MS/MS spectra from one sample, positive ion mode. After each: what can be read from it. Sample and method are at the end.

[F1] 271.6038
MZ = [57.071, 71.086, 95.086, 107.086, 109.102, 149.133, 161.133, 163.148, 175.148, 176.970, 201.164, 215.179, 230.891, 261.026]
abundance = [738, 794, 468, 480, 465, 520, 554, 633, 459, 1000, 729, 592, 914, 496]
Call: Low-mass fragments fit 71.086 C5H11+, 57.071 C4H9+. Observed at 676 s.

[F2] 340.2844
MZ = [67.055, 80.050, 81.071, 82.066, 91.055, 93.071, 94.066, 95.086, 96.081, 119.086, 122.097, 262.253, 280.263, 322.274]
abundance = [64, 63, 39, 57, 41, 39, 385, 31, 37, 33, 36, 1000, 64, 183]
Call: The ion is C20H38NO3+. Observed at 677 s.

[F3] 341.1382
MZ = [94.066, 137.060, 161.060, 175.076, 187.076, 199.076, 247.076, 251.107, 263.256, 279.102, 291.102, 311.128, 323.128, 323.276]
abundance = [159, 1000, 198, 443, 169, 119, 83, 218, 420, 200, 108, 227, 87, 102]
annotation = ["", "C8H9O2+", "C10H9O2+", "C11H11O2+", "C12H11O2+", "C13H11O2+", "C17H11O2+", "C17H15O2+", "", "C18H15O3+", "C19H15O3+", "C19H19O4+", "", ""]
Call: Tentatively pinoresinol, COc1cc(C2OCC3C(c4ccc(O)c(OC)c4)OCC23)ccc1O or a related isomer (C20H22O6, [M+H-H2O]+). (p = 0.51). Observed at 677 s.
Structure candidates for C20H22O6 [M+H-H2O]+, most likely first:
- pinoresinol, COc1cc(C2OCC3C(c4ccc(O)c(OC)c4)OCC23)ccc1O (0.35)
- Dehydrodiconiferyl alcohol, COc1cc(C2Oc3c(OC)cc(C=CCO)cc3C2CO)ccc1O (0.09)
- none of these (0.56)

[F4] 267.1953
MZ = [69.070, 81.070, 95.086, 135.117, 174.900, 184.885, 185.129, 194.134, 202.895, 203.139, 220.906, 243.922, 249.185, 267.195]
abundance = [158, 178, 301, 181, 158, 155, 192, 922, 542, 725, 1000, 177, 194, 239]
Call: The ion is C16H27O3+. A better scan would help confirm this. Some main peaks are unassigned, so the spectrum may be mixed. Observed at 677 s.

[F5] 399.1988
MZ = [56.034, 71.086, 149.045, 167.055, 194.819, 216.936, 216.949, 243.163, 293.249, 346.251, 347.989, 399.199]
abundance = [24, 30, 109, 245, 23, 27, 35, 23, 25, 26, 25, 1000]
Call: Likely siloxane background ion. (p = 0.95). Observed at 679 s.

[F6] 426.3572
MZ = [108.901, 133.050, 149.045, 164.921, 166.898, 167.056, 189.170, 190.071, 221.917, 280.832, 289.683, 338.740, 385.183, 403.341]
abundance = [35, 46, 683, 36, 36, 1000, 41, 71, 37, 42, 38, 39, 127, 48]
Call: Likely siloxane background ion. (p = 0.95). Observed at 680 s.

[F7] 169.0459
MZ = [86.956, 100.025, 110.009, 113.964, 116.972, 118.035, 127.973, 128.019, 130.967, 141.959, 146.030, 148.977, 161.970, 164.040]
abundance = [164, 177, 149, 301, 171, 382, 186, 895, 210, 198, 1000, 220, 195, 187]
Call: No confident match or formula. Observed at 682 s.

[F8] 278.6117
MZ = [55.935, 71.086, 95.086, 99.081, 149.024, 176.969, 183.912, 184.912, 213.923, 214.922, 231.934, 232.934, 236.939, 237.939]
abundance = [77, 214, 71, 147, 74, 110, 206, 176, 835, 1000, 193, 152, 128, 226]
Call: Likely inorganic or metal-containing ion. (p = 0.65). Observed at 684 s.

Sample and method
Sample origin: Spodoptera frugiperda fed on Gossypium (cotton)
Mass spectrometer: Q Exactive
Preparation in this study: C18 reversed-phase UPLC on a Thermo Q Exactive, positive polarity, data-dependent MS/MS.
Material: larval faeces
Method: C18 reversed phase UPLC, positive mode, Q Exactive
Title: Massive Cotton pos gutcontent faeces
